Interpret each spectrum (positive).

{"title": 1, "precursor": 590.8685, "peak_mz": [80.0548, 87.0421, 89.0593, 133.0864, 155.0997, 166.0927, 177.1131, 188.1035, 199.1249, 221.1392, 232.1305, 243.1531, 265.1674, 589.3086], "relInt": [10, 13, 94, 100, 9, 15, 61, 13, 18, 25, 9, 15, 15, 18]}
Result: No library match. No formula scored well. By mass alone: 133.0864 C6H13O3+, 89.0593 C4H9O2+. Often a marker: 133.0864 (polyethylene glycol unit), 89.0593 (polyethylene glycol unit); isomers are possible. It comes off at 215 s.

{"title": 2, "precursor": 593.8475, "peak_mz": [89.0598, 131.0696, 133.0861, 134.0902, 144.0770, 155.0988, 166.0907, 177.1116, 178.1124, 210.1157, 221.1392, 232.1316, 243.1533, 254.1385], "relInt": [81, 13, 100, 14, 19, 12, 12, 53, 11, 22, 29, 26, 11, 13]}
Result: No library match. No formula scored well. By mass alone: 144.0770 C5H10N3O2+, 133.0861 C6H13O3+, 89.0598 C4H9O2+. Often a marker: 133.0861 (polyethylene glycol unit), 89.0598 (polyethylene glycol unit); isomers are possible. It comes off at 215 s.

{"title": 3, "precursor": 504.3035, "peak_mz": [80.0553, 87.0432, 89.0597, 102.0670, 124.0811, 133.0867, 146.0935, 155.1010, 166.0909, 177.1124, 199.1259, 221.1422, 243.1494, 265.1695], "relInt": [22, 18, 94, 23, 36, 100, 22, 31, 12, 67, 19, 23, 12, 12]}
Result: Best ion formula, uncertain: C21H46NO12+. A better scan would help confirm this. It comes off at 227 s.

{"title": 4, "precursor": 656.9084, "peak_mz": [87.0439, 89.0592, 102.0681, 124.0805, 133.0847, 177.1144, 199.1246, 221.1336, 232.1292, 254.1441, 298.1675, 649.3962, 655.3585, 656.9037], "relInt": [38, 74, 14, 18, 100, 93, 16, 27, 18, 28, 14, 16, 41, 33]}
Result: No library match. No formula scored well. By mass alone: 89.0592 C4H9O2+, 87.0439 C4H7O2+. Often a marker: 89.0592 (polyethylene glycol unit); isomers are possible. It comes off at 220 s.

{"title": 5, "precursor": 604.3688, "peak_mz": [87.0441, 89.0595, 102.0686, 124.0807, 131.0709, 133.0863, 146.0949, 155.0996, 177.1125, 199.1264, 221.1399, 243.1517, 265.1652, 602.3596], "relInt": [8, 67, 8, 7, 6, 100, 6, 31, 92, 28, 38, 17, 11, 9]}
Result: Best ion formula, uncertain: C30H54NO11+. A better scan would help confirm this. It comes off at 216 s.

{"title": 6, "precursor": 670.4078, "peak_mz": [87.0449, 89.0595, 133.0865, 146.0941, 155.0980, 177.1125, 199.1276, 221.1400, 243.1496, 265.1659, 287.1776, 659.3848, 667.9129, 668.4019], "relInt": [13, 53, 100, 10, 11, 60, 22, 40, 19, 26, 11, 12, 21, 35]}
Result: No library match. No formula scored well. By mass alone: 133.0865 C6H13O3+, 89.0595 C4H9O2+. Often a marker: 133.0865 (polyethylene glycol unit), 89.0595 (polyethylene glycol unit); isomers are possible. It comes off at 221 s.

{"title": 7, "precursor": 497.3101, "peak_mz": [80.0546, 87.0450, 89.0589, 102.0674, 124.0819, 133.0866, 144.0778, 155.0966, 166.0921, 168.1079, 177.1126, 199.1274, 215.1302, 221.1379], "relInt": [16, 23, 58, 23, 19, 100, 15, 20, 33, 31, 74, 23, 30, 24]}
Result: Best ion formula, uncertain: C27H45O8+. A better scan would help confirm this. It comes off at 227 s.

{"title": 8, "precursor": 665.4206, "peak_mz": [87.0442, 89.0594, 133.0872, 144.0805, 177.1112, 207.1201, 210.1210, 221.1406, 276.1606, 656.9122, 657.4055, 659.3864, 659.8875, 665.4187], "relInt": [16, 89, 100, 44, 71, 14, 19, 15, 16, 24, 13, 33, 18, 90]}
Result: Best ion formula, uncertain: C32H61N2O12+. This ion alone may not settle the call. It comes off at 220 s.

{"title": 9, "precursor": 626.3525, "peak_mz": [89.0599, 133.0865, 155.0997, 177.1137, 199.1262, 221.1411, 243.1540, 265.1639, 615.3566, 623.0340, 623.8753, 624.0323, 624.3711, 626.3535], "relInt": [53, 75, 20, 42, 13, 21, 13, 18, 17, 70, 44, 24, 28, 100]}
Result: Best ion formula, uncertain: C30H53NNaO11+. This ion alone may not settle the call. It comes off at 217 s.

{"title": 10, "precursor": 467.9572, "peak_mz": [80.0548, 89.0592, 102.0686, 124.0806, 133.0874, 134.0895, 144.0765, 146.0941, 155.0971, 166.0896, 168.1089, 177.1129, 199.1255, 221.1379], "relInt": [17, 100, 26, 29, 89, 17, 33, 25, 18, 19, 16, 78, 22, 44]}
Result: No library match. No formula scored well. By mass alone: 144.0765 C5H10N3O2+, 89.0592 C4H9O2+. Often a marker: 89.0592 (polyethylene glycol unit); isomers are possible. It comes off at 223 s.

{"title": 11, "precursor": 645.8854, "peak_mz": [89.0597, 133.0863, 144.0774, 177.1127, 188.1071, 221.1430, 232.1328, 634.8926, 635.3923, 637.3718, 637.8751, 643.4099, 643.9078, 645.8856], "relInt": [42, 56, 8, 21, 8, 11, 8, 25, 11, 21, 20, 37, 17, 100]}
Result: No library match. No formula scored well. By mass alone: 133.0863 C6H13O3+, 89.0597 C4H9O2+. Often a marker: 133.0863 (polyethylene glycol unit), 89.0597 (polyethylene glycol unit); isomers are possible. It comes off at 217 s.

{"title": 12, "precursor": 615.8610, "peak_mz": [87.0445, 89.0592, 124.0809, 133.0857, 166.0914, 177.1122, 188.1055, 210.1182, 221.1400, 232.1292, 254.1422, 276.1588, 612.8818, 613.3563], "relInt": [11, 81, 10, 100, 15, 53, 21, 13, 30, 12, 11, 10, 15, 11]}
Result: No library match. No formula scored well. By mass alone: 133.0857 C6H13O3+, 89.0592 C4H9O2+, 87.0445 C4H7O2+. Often a marker: 133.0857 (polyethylene glycol unit), 89.0592 (polyethylene glycol unit); isomers are possible. It comes off at 217 s.

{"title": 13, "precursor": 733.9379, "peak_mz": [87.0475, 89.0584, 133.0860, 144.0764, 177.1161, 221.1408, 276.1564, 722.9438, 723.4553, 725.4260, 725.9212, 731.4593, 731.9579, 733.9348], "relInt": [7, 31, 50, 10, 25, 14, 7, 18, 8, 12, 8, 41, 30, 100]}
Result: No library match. No formula scored well. By mass alone: 144.0764 C5H10N3O2+, 133.0860 C6H13O3+. Often a marker: 133.0860 (polyethylene glycol unit); isomers are possible. It comes off at 224 s.

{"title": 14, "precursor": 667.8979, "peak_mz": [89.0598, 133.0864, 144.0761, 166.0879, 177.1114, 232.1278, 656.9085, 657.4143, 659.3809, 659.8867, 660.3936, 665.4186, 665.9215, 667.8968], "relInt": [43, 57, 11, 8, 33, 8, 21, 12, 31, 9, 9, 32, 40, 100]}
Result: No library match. No formula scored well. By mass alone: 133.0864 C6H13O3+, 89.0598 C4H9O2+. Often a marker: 133.0864 (polyethylene glycol unit), 89.0598 (polyethylene glycol unit); isomers are possible. It comes off at 219 s.

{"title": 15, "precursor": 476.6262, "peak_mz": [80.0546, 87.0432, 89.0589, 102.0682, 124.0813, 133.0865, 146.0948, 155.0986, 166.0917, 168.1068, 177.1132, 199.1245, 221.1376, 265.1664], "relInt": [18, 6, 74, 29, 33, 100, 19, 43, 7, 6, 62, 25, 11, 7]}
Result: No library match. No formula scored well. By mass alone: 133.0865 C6H13O3+. Often a marker: 133.0865 (polyethylene glycol unit); isomers are possible. It comes off at 225 s.

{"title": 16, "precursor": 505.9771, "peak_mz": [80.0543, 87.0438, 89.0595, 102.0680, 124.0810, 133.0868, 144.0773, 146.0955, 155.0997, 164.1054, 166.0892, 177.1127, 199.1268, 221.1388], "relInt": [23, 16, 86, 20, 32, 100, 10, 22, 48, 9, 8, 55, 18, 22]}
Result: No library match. No formula scored well. By mass alone: 89.0595 C4H9O2+, 87.0438 C4H7O2+. Often a marker: 89.0595 (polyethylene glycol unit); isomers are possible. It comes off at 227 s.

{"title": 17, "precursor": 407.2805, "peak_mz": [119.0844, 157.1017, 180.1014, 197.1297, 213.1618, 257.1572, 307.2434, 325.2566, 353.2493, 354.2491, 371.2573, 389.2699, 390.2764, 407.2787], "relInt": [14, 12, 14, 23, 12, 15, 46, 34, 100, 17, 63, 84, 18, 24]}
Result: The ion is C24H39O5+. A better scan would help confirm this. It comes off at 232 s.

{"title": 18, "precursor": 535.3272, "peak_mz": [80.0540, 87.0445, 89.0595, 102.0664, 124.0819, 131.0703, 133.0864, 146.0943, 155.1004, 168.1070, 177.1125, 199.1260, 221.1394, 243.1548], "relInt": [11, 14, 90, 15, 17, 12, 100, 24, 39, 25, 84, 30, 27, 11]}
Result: Best ion formula, uncertain: C30H47O8+. A better scan would help confirm this. It comes off at 230 s.

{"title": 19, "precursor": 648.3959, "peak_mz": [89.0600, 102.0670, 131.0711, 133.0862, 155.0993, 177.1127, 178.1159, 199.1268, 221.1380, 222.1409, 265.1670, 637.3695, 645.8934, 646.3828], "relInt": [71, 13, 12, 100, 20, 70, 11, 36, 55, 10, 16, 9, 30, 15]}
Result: Best ion formula, uncertain: C32H58NO12+. A better scan would help confirm this. It comes off at 220 s.

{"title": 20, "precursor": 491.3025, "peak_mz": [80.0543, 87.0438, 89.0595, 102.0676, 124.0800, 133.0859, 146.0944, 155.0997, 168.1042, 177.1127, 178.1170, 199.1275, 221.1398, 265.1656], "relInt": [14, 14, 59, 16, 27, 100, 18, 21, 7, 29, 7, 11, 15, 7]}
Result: Best ion formula, uncertain: C28H43O7+. This ion alone may not settle the call. It comes off at 227 s.

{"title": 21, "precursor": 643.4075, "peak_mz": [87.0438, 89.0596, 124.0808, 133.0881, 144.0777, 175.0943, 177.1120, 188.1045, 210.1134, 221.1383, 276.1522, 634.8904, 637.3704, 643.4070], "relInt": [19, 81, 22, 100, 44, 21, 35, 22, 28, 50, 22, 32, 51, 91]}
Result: Best ion formula, uncertain: C34H59O11+. A better scan would help confirm this. It comes off at 219 s.

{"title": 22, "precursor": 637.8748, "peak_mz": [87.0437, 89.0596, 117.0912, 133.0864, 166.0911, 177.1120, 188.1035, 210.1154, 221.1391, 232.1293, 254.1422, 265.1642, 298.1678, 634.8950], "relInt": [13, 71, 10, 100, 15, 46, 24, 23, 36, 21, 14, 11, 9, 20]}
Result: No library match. No formula scored well. By mass alone: 133.0864 C6H13O3+, 89.0596 C4H9O2+, 87.0437 C4H7O2+. Often a marker: 133.0864 (polyethylene glycol unit), 89.0596 (polyethylene glycol unit); isomers are possible. It comes off at 218 s.

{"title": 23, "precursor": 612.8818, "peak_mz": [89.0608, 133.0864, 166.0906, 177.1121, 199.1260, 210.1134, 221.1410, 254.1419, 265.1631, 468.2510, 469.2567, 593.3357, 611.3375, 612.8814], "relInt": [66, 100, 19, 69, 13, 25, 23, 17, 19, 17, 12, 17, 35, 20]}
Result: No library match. No formula scored well. By mass alone: 133.0864 C6H13O3+. Often a marker: 133.0864 (polyethylene glycol unit); isomers are possible. It comes off at 217 s.

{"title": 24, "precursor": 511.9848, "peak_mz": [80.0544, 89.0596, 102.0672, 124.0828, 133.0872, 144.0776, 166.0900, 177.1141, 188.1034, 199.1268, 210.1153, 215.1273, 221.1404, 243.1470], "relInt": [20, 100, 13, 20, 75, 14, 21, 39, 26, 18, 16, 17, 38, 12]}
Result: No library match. No formula scored well. By mass alone: 89.0596 C4H9O2+. Often a marker: 89.0596 (polyethylene glycol unit); isomers are possible. It comes off at 227 s.

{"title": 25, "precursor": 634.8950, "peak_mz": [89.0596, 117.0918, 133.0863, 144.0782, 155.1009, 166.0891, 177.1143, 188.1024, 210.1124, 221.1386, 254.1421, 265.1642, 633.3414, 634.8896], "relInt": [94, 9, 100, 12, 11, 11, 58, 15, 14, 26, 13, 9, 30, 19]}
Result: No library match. No formula scored well. By mass alone: 133.0863 C6H13O3+, 89.0596 C4H9O2+. Often a marker: 133.0863 (polyethylene glycol unit), 89.0596 (polyethylene glycol unit); isomers are possible. It comes off at 218 s.

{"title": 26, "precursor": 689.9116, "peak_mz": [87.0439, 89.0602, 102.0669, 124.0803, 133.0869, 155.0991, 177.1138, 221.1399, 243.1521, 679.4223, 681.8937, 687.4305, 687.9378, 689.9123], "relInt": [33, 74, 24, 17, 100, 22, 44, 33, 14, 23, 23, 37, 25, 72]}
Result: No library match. No formula scored well. By mass alone: 89.0602 C4H9O2+, 87.0439 C4H7O2+. Often a marker: 89.0602 (polyethylene glycol unit); isomers are possible. It comes off at 222 s.

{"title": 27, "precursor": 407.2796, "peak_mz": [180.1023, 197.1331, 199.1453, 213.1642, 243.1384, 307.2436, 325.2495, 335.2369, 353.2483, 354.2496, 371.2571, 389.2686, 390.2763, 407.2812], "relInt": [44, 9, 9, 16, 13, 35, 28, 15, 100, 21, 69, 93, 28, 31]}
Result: Fragment formulas: 389.2686 C24H37O4+, 371.2571 C24H35O3+, 353.2483 C24H33O2+, 213.1642 C16H21+. Tentatively 3-alpha-7-beta-12-keto, CC(CCC(=O)O)C1CCC2C3C(O)CC4CC(O)CCC4(C)C3CC(=O)C12C (C24H38O5, [M+H]+). Likely class: Steroids and steroid derivatives. It comes off at 234 s.
Possible structures for C24H38O5 [M+H]+ (probability): 3-alpha-7-beta-12-keto, CC(CCC(=O)O)C1CCC2C3C(O)CC4CC(O)CCC4(C)C3CC(=O)C12C: 55% | 3alpha,12beta-Dihydroxy-11-oxo-5beta-cholan-24-oic Acid, CC(CCC(=O)O)C1CCC2C3CCC4CC(O)CCC4(C)C3C(=O)C(O)C12C: 5% | CC(CCC(=O)O)C1CC(=O)C2C3CCC4CC(O)CCC4(C)C3CC(O)C12C: 4% | other: 36%

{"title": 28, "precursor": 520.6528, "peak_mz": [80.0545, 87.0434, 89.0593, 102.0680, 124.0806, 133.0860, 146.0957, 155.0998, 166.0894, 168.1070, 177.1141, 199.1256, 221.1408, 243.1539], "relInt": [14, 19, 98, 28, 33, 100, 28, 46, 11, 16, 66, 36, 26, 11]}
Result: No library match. No formula scored well. By mass alone: 133.0860 C6H13O3+, 89.0593 C4H9O2+. Often a marker: 133.0860 (polyethylene glycol unit), 89.0593 (polyethylene glycol unit); isomers are possible. It comes off at 229 s.

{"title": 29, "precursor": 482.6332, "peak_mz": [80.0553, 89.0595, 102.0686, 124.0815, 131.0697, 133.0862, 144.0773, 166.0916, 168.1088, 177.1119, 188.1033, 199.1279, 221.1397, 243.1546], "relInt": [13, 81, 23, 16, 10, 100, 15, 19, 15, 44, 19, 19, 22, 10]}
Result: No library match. No formula scored well. By mass alone: 133.0862 C6H13O3+, 89.0595 C4H9O2+. Often a marker: 133.0862 (polyethylene glycol unit), 89.0595 (polyethylene glycol unit); isomers are possible. It comes off at 225 s.

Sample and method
Source: Homo sapiens
MS platform: maXis impact HD
Method: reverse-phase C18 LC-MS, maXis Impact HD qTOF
Extract: 90% ethanol-water
Material: stool (fecal swab)
Title: American Gut Phase 1 - Metabolomics
Accession: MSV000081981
